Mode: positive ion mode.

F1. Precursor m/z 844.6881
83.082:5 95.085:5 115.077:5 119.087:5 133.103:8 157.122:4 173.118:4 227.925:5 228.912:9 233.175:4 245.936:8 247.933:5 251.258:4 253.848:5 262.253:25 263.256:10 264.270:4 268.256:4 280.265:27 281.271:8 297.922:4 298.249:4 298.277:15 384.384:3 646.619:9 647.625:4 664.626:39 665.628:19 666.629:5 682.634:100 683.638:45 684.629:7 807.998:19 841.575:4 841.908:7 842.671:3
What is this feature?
Probably HexCer 42:1;O4, C48H93NO10, as [M+H]+. (p = 0.75). Retention time: 519 s.
Peak formulas, by exact mass: 684.629 = C45H82NO3+; 682.634 = C42H84NO5+; 664.626 = C42H82NO4+; 646.619 = C42H80NO3+; 298.277 = C18H36NO2+; 280.265 = C18H34NO+; 262.253 = C18H32N+; 233.175 = C12H25O4+; 133.103 = C10H13+; 119.087 = C9H11+; 115.077 = C6H11O2+; 95.085 = C7H11+

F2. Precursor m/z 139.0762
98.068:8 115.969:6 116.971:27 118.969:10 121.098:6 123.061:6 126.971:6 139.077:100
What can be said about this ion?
Composition C8H11O2+; not identified further. A better scan would help confirm this. Retention time: 522 s.

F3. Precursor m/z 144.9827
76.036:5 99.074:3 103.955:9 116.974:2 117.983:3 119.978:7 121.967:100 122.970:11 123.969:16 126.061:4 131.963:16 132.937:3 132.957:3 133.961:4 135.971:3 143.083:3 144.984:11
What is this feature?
Reads as inorganic or metal-containing ion. (p = 0.80). Retention time: 523 s.

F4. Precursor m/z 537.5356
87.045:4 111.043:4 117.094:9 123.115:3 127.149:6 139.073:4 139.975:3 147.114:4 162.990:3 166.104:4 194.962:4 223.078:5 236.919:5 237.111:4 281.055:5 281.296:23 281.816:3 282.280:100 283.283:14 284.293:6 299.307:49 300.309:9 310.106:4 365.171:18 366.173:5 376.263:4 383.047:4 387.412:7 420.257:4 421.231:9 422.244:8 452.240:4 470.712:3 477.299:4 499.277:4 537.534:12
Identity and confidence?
Ion C34H69N2O2+, likely [M+H]+ of C34H68N2O2; structure open. Likely class: Fatty Acyls. (p = 0.80). Retention time: 525 s.
Peak formulas, by exact mass: 537.534 = C34H69N2O2+ (precursor); 299.307 = C18H39N2O+; 282.280 = C18H36NO+; 281.296 = C18H37N2+; 127.149 = C9H19+
Ranked candidates for C34H68N2O2 [M+H]+: N-[2-(hexadecanoylamino)ethyl]hexadecanamide, CCCCCCCCCCCCCCCC(=O)NCCNC(=O)CCCCCCCCCCCCCCC, p=0.21; 2-hexyl-N-[2-(2-hexyldecanoylamino)ethyl]decanamide, CCCCCCCCC(CCCCCC)C(=O)NCCNC(=O)C(CCCCCC)CCCCCCCC, p=0.04; not listed, p=0.75

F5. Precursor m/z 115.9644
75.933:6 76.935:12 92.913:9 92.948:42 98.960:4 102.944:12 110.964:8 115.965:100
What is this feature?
Reads as inorganic or metal-containing ion. (p = 0.80). Retention time: 526 s.

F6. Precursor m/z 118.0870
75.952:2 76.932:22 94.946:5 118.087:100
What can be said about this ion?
Tentative composition C5H12NO2+. Retention time: 527 s.

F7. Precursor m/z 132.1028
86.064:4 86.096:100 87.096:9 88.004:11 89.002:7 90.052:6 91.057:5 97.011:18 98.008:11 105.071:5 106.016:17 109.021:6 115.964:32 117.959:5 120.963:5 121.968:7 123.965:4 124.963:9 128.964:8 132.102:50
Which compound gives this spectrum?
Ion C6H14NO2+, likely [M+H]+ of C6H13NO2; structure open. Likely class: Carboxylic acids and derivatives. A better scan would help confirm this. (p = 0.83). Retention time: 527 s.
Peak formulas, by exact mass: 132.102 = C6H14NO2+ (precursor); 86.096 = C5H12N+
Ranked candidates for C6H13NO2 [M+H]+: Leucine, CC(C)CC(N)C(=O)O, p=0.05; Isoleucine, CCC(C)C(N)C(=O)O, p=0.04; 2-(propylamino)propanoic acid, CCCNC(C)C(=O)O, p=0.03; not listed, p=0.88

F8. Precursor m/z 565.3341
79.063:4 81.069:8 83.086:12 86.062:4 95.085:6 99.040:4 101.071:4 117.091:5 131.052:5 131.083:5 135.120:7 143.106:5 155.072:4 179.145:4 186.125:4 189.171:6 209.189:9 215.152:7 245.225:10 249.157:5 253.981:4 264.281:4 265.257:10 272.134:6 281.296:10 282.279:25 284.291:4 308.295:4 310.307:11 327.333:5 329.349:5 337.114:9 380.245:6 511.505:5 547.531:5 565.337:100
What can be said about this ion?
Small ions: 101.071 C4H9N2O+, 83.086 C6H11+. Retention time: 529 s.

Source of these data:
Sample origin: Homo sapiens
MS platform: maXis
Material: stool
Recent antibiotic use: <1 month
Extract: ethanol extraction
Clinical group: rotavirus vaccine non-responder
Title: CMI - UVA Fecal Metabolomics 10.11.2018
Keywords: CMI, GNPS, Fecal, Metabolomics
Repository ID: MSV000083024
